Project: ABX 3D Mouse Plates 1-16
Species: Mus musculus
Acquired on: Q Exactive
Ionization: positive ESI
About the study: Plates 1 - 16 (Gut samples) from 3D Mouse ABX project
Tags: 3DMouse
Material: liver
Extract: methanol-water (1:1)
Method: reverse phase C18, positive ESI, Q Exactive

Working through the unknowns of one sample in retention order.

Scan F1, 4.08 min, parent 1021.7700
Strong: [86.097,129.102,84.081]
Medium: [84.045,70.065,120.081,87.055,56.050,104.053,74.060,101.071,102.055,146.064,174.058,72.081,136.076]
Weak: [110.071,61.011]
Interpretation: By mass alone: 136.076 C8H10NO+, 129.102 C6H13N2O+, 120.081 C8H10N+, 110.071 C5H8N3+, 102.055 C4H8NO2+, 101.071 C4H9N2O+, 87.055 C3H7N2O+, 86.097 C5H12N+, 84.081 C5H10N+, 84.045 C4H6NO+, 74.060 C3H8NO+, 72.081 C4H10N+, 70.065 C4H8N+, 56.050 C3H6N+. Possible markers: 120.081 (phenylalanine immonium), 86.097 (leucine or isoleucine immonium), 84.081 (lysine or pipecolate immonium).

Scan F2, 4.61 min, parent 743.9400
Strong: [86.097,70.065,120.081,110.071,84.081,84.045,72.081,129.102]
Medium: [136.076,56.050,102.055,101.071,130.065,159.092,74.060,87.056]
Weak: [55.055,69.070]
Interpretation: By mass alone: 159.092 C10H11N2+, 136.076 C8H10NO+, 130.065 C9H8N+, 129.102 C6H13N2O+, 120.081 C8H10N+, 110.071 C5H8N3+, 102.055 C4H8NO2+, 101.071 C4H9N2O+, 87.056 C3H7N2O+, 86.097 C5H12N+, 84.081 C5H10N+, 84.045 C4H6NO+, 74.060 C3H8NO+, 72.081 C4H10N+, 70.065 C4H8N+, 69.070 C5H9+, 56.050 C3H6N+, 55.055 C4H7+. Possible markers: 136.076 (tyrosine immonium), 120.081 (phenylalanine immonium), 110.071 (histidine immonium).

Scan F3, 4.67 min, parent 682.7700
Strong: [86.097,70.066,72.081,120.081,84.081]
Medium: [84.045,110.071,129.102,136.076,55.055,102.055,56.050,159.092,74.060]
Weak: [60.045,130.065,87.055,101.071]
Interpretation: By mass alone: 159.092 C10H11N2+, 136.076 C8H10NO+, 130.065 C9H8N+, 129.102 C6H13N2O+, 120.081 C8H10N+, 110.071 C5H8N3+, 102.055 C4H8NO2+, 101.071 C4H9N2O+, 87.055 C3H7N2O+, 86.097 C5H12N+, 84.081 C5H10N+, 84.045 C4H6NO+, 74.060 C3H8NO+, 72.081 C4H10N+, 70.066 C4H8N+, 60.045 C2H6NO+, 56.050 C3H6N+, 55.055 C4H7+. Possible markers: 136.076 (tyrosine immonium), 120.081 (phenylalanine immonium), 110.071 (histidine immonium).

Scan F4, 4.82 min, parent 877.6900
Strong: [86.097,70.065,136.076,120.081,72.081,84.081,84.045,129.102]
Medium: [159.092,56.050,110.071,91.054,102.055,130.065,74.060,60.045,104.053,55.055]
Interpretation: By mass alone: 159.092 C10H11N2+, 136.076 C8H10NO+, 130.065 C9H8N+, 129.102 C6H13N2O+, 120.081 C8H10N+, 110.071 C5H8N3+, 102.055 C4H8NO2+, 91.054 C7H7+, 86.097 C5H12N+, 84.081 C5H10N+, 84.045 C4H6NO+, 74.060 C3H8NO+, 72.081 C4H10N+, 70.065 C4H8N+, 60.045 C2H6NO+, 56.050 C3H6N+, 55.055 C4H7+. Possible markers: 159.092 (tryptophan immonium), 136.076 (tyrosine immonium), 120.081 (phenylalanine immonium).

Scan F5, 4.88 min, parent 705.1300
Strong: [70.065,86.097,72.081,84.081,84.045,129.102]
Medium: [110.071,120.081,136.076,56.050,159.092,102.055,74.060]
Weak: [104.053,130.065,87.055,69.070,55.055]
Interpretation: By mass alone: 159.092 C10H11N2+, 136.076 C8H10NO+, 130.065 C9H8N+, 129.102 C6H13N2O+, 120.081 C8H10N+, 110.071 C5H8N3+, 102.055 C4H8NO2+, 87.055 C3H7N2O+, 86.097 C5H12N+, 84.081 C5H10N+, 84.045 C4H6NO+, 74.060 C3H8NO+, 72.081 C4H10N+, 70.065 C4H8N+, 69.070 C5H9+, 56.050 C3H6N+, 55.055 C4H7+. Possible markers: 136.076 (tyrosine immonium), 120.081 (phenylalanine immonium), 110.071 (histidine immonium).

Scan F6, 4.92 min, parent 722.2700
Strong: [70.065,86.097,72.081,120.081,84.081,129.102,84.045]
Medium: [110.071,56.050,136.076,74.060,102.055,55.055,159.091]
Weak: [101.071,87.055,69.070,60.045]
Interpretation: By mass alone: 159.091 C10H11N2+, 136.076 C8H10NO+, 129.102 C6H13N2O+, 120.081 C8H10N+, 110.071 C5H8N3+, 102.055 C4H8NO2+, 101.071 C4H9N2O+, 87.055 C3H7N2O+, 86.097 C5H12N+, 84.081 C5H10N+, 84.045 C4H6NO+, 74.060 C3H8NO+, 72.081 C4H10N+, 70.065 C4H8N+, 69.070 C5H9+, 60.045 C2H6NO+, 56.050 C3H6N+, 55.055 C4H7+. Possible markers: 120.081 (phenylalanine immonium), 110.071 (histidine immonium), 86.097 (leucine or isoleucine immonium). Tentative formulas, best first: C40H40N3O10+ 0.10.

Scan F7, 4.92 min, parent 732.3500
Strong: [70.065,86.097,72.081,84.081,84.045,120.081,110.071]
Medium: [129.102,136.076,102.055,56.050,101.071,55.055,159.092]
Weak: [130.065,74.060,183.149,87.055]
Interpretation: Tentative formulas, best first: C41H54N3O5S2+ 0.58. The first would be C41H53N3O5S2 as [M+H]+. Assuming C41H54N3O5S2+: fragments: 183.149 C10H19N2O+, 159.092 C10H11N2+, 136.076 C8H10NO+, 130.065 C9H8N+, 129.102 C6H13N2O+, 120.081 C8H10N+, 110.071 C5H8N3+, 102.055 C4H8NO2+, 101.071 C4H9N2O+, 87.055 C3H7N2O+, 86.097 C5H12N+, 84.081 C5H10N+, 84.045 C4H6NO+, 74.060 C3H8NO+, 72.081 C4H10N+, 70.065 C4H8N+, 56.050 C3H6N+, 55.055 C4H7+.

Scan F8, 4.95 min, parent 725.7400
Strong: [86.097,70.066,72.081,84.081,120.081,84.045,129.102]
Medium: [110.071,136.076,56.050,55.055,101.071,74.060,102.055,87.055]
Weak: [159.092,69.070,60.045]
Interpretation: By mass alone: 159.092 C10H11N2+, 136.076 C8H10NO+, 129.102 C6H13N2O+, 120.081 C8H10N+, 110.071 C5H8N3+, 102.055 C4H8NO2+, 101.071 C4H9N2O+, 87.055 C3H7N2O+, 86.097 C5H12N+, 84.081 C5H10N+, 84.045 C4H6NO+, 74.060 C3H8NO+, 72.081 C4H10N+, 70.066 C4H8N+, 69.070 C5H9+, 56.050 C3H6N+, 55.055 C4H7+. Possible markers: 136.076 (tyrosine immonium), 120.081 (phenylalanine immonium), 110.071 (histidine immonium).

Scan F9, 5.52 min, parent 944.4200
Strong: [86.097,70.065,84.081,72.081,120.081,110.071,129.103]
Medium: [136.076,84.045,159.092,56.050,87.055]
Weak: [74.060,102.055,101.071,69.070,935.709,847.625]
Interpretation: By mass alone: 159.092 C10H11N2+, 136.076 C8H10NO+, 129.103 C6H13N2O+, 120.081 C8H10N+, 110.071 C5H8N3+, 102.055 C4H8NO2+, 101.071 C4H9N2O+, 87.055 C3H7N2O+, 86.097 C5H12N+, 84.081 C5H10N+, 84.045 C4H6NO+, 74.060 C3H8NO+, 72.081 C4H10N+, 70.065 C4H8N+, 56.050 C3H6N+. Possible markers: 136.076 (tyrosine immonium), 120.081 (phenylalanine immonium), 110.071 (histidine immonium).

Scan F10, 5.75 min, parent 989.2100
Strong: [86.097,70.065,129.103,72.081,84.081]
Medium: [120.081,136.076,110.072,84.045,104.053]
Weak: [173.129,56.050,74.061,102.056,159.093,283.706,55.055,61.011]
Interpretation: By mass alone: 136.076 C8H10NO+, 129.103 C6H13N2O+, 120.081 C8H10N+, 110.072 C5H8N3+, 86.097 C5H12N+, 84.081 C5H10N+, 84.045 C4H6NO+, 74.061 C3H8NO+, 72.081 C4H10N+, 70.065 C4H8N+. Possible markers: 136.076 (tyrosine immonium), 120.081 (phenylalanine immonium), 86.097 (leucine or isoleucine immonium).

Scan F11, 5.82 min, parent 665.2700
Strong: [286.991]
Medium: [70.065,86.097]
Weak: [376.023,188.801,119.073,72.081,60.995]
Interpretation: By mass alone: 86.097 C5H12N+, 72.081 C4H10N+, 70.065 C4H8N+. Possible markers: 70.065 (proline immonium).

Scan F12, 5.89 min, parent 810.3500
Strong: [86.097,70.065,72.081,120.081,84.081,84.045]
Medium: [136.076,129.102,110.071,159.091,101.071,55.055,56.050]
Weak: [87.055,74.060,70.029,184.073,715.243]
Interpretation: By mass alone: 159.091 C10H11N2+, 136.076 C8H10NO+, 129.102 C6H13N2O+, 120.081 C8H10N+, 110.071 C5H8N3+, 101.071 C4H9N2O+, 87.055 C3H7N2O+, 86.097 C5H12N+, 84.081 C5H10N+, 84.045 C4H6NO+, 74.060 C3H8NO+, 72.081 C4H10N+, 70.065 C4H8N+, 70.029 C3H4NO+, 56.050 C3H6N+, 55.055 C4H7+. Possible markers: 159.091 (tryptophan immonium), 136.076 (tyrosine immonium), 120.081 (phenylalanine immonium).

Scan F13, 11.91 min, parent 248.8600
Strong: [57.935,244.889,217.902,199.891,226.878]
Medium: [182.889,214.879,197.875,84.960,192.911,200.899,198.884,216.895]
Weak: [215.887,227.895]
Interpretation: Likely inorganic or metal-containing ion. (p = 0.80)
